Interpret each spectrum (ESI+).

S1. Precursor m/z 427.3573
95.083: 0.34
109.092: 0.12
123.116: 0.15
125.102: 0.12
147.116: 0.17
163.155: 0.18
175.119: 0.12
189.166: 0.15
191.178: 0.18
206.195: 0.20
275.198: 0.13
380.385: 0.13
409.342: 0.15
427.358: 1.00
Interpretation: Tentative composition C29H47O2+. It comes off at 476 s.

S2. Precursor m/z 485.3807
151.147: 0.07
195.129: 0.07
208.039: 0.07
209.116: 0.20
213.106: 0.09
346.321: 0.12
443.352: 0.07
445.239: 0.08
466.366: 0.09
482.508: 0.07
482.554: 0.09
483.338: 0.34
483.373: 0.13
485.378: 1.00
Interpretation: No confident formula. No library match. It comes off at 477 s.

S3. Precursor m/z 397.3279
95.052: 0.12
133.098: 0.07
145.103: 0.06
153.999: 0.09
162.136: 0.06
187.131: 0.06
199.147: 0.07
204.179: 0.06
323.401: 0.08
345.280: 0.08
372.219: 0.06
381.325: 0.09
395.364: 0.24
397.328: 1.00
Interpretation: No confident formula. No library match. It comes off at 478 s.

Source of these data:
Organism or sample type: Homo sapiens
Mass spectrometer: maXis
This injection: material: feces
Dataset: Danone fermentation study
